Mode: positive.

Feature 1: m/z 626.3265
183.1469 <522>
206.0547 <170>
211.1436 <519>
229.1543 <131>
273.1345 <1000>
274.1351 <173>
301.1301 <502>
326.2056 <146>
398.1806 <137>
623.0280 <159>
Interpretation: C31H44N7O7+; most likely C31H43N7O7 as [M+H]+. No structure assigned. RT 391 s.
Peak assignments: 301.1301 C20H17N2O+; 273.1345 C19H17N2+; 229.1543 C14H19N3+•; 211.1436 C11H19N2O2+; 206.0547 C9H8N3O3+; 183.1469 C10H19N2O+

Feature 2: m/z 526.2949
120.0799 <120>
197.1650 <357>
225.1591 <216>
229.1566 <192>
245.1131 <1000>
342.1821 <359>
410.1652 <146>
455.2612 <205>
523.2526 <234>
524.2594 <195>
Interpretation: By mass alone: 120.0799 C8H10N+. RT 368 s.

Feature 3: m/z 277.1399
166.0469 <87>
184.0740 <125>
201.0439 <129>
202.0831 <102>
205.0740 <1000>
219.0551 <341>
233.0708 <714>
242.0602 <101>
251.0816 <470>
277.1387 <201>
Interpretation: Tentative composition C14H22NaO4+. This ion alone may not settle the call. Much of the strong signal is not assigned to this ion. RT 430 s.

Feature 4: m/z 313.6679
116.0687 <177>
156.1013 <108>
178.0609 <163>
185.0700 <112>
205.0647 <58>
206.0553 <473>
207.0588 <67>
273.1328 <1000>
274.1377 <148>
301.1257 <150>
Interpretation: Unknown. RT 394 s.

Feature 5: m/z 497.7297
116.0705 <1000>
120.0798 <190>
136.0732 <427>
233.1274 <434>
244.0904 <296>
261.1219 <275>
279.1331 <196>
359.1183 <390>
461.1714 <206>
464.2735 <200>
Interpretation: By mass alone: 120.0798 C8H10N+, 116.0705 C5H10NO2+. RT 405 s.

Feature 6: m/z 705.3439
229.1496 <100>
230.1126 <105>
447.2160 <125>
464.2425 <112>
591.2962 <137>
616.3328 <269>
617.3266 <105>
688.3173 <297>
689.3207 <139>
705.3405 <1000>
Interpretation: Candidate ion formulas, none certain: C36H50N4NaO9+ (97% of fragment height); C38H49N4O9+ (91% of fragment height). RT 416 s.

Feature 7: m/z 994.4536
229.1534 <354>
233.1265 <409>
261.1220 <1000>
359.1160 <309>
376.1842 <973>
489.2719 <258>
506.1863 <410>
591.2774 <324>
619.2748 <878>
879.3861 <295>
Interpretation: Tentative composition C47H64N9O15+. RT 407 s.
Peak assignments: 261.1220 C14H17N2O3+; 233.1265 C13H17N2O2+; 229.1534 C11H21N2O3+

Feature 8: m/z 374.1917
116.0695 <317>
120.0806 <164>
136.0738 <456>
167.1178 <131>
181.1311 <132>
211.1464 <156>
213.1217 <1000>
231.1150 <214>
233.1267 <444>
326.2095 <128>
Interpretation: By mass alone: 120.0806 C8H10N+, 116.0695 C5H10NO2+. RT 362 s.

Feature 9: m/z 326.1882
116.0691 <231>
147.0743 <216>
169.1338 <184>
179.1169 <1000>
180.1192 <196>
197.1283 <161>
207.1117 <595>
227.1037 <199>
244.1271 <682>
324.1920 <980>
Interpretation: By mass alone: 147.0743 C5H11N2O3+, 116.0691 C5H10NO2+. RT 412 s.

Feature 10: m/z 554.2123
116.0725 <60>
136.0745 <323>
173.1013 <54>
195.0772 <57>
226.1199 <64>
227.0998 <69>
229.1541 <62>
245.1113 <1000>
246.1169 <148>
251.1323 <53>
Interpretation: Tentative composition C29H36N3O4S2+. RT 425 s.
Peak assignments: 245.1113 C11H21N2S2+; 229.1541 C11H21N2O3+; 227.0998 C10H15N2O4+; 136.0745 C8H10NO+

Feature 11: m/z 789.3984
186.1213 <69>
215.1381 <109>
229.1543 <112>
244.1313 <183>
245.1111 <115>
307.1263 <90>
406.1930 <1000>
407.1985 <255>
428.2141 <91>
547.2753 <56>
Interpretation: C36H58N6NaO12+; most likely C18H29N3O6 as [2M+Na]+. No structure assigned. This ion alone may not settle the call. RT 388 s.
Peak assignments: 244.1313 C15H18NO2+; 229.1543 C14H22NaO+; 186.1213 C8H16N3O2+

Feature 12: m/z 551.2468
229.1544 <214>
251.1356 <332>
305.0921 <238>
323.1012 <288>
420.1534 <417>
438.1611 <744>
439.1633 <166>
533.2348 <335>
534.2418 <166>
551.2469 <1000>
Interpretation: Neutral losses: H2O to 533.2348. RT 389 s.

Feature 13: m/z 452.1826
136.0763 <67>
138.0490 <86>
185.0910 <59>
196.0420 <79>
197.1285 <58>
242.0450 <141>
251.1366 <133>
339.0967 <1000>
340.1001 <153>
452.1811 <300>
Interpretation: C19H31N3NaO6S+; most likely C19H31N3O6S as [M+Na]+. No structure assigned. Likely class: Carboxylic acids and derivatives. A better scan would help confirm this. RT 377 s.
Peak assignments: 452.1811 precursor; 251.1366 C13H19N2O3+; 196.0420 C9H10NO2S+

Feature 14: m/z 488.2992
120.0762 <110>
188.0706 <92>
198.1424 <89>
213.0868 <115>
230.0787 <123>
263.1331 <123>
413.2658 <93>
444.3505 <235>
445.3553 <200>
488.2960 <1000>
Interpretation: Tentative composition C26H43NNaO6+. This ion alone may not settle the call. RT 425 s.

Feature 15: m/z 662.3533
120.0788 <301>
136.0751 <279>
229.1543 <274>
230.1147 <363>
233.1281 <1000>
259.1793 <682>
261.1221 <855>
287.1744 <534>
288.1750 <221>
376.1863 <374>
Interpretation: By mass alone: 136.0751 C8H10NO+. RT 362 s.

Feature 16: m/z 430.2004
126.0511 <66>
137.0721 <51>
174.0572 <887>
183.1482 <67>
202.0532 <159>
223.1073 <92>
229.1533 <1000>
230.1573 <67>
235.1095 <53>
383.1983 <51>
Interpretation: C19H32N3O6S+; most likely C19H31N3O6S as [M+H]+. No structure assigned. Likely class: Carboxylic acids and derivatives. RT 375 s.
Peak assignments: 229.1533 C11H21N2O3+; 202.0532 C11H10N2S+•; 183.1482 C10H19N2O+; 174.0572 C7H12NO2S+

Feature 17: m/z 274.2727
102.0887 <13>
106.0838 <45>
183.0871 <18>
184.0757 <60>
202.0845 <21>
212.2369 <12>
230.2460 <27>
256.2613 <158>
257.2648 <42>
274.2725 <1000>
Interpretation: Neutral losses: H2O to 256.2613. RT 371 s.

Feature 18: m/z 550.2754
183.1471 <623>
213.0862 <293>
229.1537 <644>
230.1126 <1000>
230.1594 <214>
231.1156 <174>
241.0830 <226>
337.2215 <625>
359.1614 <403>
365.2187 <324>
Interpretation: Unassigned. RT 399 s.

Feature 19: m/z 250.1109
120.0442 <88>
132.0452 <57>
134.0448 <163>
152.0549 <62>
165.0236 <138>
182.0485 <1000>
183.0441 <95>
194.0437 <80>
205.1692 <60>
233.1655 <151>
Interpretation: C11H16N5S+; most likely C11H15N5S as [M+H]+. No structure assigned. A better scan would help confirm this. RT 408 s.
Peak assignments: 182.0485 C6H8N5S+; 134.0448 C5H4N5+
Possible structures for C11H15N5S [M+H]+ (probability): N-(3-methylbut-2-enyl)-2-methylsulfanyl-7H-purin-6-amine, CSc1nc(NCC=C(C)C)c2[nH]cnc2n1 (28%); other (72%)

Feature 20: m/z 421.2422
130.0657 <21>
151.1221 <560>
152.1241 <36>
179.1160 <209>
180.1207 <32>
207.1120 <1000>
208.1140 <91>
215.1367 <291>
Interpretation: C21H33N4O5+; most likely C21H32N4O5 as [M+H]+. No structure assigned. Likely class: Carboxylic acids and derivatives. RT 381 s.
Peak assignments: 215.1367 C10H19N2O3+; 207.1120 C11H15N2O2+; 179.1160 C10H15N2O+; 151.1221 C9H15N2+

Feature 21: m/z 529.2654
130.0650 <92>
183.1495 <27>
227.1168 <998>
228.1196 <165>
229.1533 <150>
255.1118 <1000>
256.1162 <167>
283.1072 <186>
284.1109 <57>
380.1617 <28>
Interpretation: Tentative composition C27H37N4O7+. This ion alone may not settle the call. RT 390 s.
Peak assignments: 283.1072 C19H13N3+•; 255.1118 C15H15N2O2+; 229.1533 C11H21N2O3+; 227.1168 C14H15N2O+; 130.0650 C9H8N+

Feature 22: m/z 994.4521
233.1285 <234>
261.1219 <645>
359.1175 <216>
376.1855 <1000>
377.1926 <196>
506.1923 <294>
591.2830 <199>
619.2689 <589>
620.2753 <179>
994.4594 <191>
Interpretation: Tentative composition C47H64N9O15+. RT 376 s.
Peak assignments: 261.1219 C14H17N2O3+

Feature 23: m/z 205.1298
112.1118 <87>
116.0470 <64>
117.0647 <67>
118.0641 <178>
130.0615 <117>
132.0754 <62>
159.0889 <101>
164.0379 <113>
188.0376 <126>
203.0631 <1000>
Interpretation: Tentative composition C10H18N2NaO+. This ion alone may not settle the call. Much of the strong signal is not assigned to this ion. RT 364 s.

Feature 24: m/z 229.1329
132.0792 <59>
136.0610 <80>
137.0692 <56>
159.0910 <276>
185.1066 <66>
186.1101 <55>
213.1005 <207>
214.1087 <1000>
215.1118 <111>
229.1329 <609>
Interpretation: Likely Aureusimine B, CC(C)c1ncc(Cc2ccccc2)[nH]c1=O (C14H16N2O, [M+H]+). Likely class: Diazines. RT 410 s.
Peak assignments: 229.1329 precursor; 214.1087 C13H14N2O+•; 213.1005 C13H13N2O+; 185.1066 C12H13N2+; 159.0910 C10H11N2+; 137.0692 C7H9N2O+ from *c1cnc(C(C)C)c(=O)[nH]1; 132.0792 C9H10N+
Possible structures for C14H16N2O [M+H]+ (probability): Aureusimine B, CC(C)c1ncc(Cc2ccccc2)[nH]c1=O (72%); other (28%)

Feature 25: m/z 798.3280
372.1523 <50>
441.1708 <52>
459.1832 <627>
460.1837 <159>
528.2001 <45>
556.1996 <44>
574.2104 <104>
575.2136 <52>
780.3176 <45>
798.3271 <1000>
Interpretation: C35H49N7NaO13+; most likely C35H49N7O13 as [M+Na]+. No structure assigned. This ion alone may not settle the call. RT 416 s.

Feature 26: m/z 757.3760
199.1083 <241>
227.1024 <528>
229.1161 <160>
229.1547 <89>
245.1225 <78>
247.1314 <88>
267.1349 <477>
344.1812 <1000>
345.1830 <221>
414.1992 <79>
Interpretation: Tentative composition C37H53N6O11+. RT 407 s.
Peak assignments: 414.1992 C22H28N3O5+; 267.1349 C18H19O2+; 247.1314 C15H19O3+; 245.1225 C9H17N4O4+; 229.1161 C10H17N2O4+; 227.1024 C11H11N6+; 199.1083 C12H13N3+•

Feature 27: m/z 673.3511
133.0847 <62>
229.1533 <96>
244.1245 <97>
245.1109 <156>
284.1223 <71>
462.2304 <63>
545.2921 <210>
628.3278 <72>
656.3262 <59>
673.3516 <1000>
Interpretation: C31H50N6NaO9+; most likely C31H50N6O9 as [M+Na]+. No structure assigned. A better scan would help confirm this. RT 405 s.
Peak assignments: 673.3516 precursor; 628.3278 C30H47N5NaO8+

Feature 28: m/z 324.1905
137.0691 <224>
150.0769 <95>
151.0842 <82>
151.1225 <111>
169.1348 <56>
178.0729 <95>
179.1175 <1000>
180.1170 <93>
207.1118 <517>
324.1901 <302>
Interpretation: C16H26N3O4+; most likely C16H25N3O4 as [M+H]+. No structure assigned. RT 413 s.

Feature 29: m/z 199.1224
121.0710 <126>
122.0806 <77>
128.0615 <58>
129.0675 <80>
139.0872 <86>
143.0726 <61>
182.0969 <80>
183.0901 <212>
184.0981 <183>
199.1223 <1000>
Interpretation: The ion is C13H15N2+. A better scan would help confirm this. RT 427 s.

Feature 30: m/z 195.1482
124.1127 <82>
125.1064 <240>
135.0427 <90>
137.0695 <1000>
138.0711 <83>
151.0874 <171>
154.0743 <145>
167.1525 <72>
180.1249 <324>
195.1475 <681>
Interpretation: The ion is C11H19N2O+. A better scan would help confirm this. RT 397 s.
Peak assignments: 195.1475 precursor; 180.1249 C10H16N2O+•; 167.1525 C10H19N2+; 137.0695 C7H9N2O+; 125.1064 C7H13N2+

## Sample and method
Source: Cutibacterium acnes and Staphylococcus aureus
Acquired on: maXis
Preparation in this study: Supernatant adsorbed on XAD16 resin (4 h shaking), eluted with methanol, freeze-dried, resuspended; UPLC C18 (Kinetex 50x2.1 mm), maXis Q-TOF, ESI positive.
Strain: KPA171202 and JE2
Setting: anaerobic culture
Method: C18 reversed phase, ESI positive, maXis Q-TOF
Treatment: coculture
Material: culture supernatant XAD16 extract
Medium: BHI liquid medium
Dataset: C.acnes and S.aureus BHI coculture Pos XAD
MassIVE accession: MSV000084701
